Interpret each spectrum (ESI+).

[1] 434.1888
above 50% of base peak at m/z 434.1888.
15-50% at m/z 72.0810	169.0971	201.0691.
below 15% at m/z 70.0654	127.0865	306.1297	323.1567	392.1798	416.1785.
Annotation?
C17H32N5O4S2+; most likely C17H31N5O4S2 as [M+H]+. No structure assigned. Class: Carboxylic acids and derivatives. Estimated probability 0.87. Eluted at 0.4 min.
Annotated peaks: 70.0654 = C4H8N+; 72.0810 = C4H10N+; 127.0865 = C6H11N2O+; 169.0971 = C8H13N2O2+; 306.1297 = C12H24N3O2S2+; 323.1567 = C12H27N4O2S2+; 416.1785 = C17H30N5O3S2+ (H2O lost); 434.1888 = precursor

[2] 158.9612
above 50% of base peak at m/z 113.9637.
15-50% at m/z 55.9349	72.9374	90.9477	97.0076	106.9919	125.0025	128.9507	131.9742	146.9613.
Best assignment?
Reads as inorganic or metal-containing ion. Estimated probability 0.80. Eluted at 0.4 min.

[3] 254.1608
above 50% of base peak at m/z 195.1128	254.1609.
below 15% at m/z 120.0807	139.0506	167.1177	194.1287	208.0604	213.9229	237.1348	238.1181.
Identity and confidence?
[M+H]+ of C11H19N5O2; a weak lead is Verpacamide A, NC(N)=NCCCC1NC(=O)C2CCCN2C1=O or something close to it. Class: Carboxylic acids and derivatives. Estimated probability 0.54. Eluted at 0.4 min.
Annotated peaks: 120.0807 = C8H10N+; 139.0506 = C6H7N2O2+; 167.1177 = C9H15N2O+ (C2H5N3O lost); 194.1287 = C10H16N3O+ (CH4N2O lost); 195.1128 = C10H15N2O2+ (CH5N3 lost); 237.1348 = C11H17N4O2+ (NH3 lost); 254.1609 = precursor
Possible structures for C11H19N5O2 [M+H]+ (probability): Verpacamide A, NC(N)=NCCCC1NC(=O)C2CCCN2C1=O: 0.54; something else: 0.46

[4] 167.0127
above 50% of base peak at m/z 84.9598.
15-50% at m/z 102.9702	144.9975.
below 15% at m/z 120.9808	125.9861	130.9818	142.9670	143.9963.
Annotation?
Reads as inorganic or metal-containing ion. Estimated probability 0.80. Eluted at 0.4 min.

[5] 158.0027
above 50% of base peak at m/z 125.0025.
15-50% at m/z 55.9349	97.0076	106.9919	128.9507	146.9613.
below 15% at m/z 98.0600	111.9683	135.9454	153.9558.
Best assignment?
No annotation. Eluted at 0.4 min.

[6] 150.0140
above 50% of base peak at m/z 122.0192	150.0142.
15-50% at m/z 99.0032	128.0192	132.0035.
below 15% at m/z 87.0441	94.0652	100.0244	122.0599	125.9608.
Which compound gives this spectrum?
Losses from the precursor: H2O to 132.0035, CO to 122.0192. Eluted at 0.4 min.

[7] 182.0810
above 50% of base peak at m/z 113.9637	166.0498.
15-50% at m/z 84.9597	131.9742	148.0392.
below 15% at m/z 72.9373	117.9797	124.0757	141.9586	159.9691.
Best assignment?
Best ion formula, uncertain: C9H12NO3+. Estimated probability 0.59. Eluted at 0.4 min.
Annotated peaks: 124.0757 = C7H10NO+ (C2H2O2 lost); 148.0392 = C8H6NO2+ (CH6O lost); 166.0498 = C8H8NO3+ (CH4 lost)

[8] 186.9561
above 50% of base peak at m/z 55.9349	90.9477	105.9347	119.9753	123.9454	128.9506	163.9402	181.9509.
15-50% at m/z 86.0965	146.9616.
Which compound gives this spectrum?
Reads as inorganic or metal-containing ion. Estimated probability 0.80. Eluted at 0.4 min.

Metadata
Sample origin: Mus musculus
Instrument: Q Exactive
Preparation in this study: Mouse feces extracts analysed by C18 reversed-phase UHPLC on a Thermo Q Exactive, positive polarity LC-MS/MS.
Sample metadata: material: feces; medium: high-fat diet; genotype: wild type
Study: SEED - Fpr1
Tags: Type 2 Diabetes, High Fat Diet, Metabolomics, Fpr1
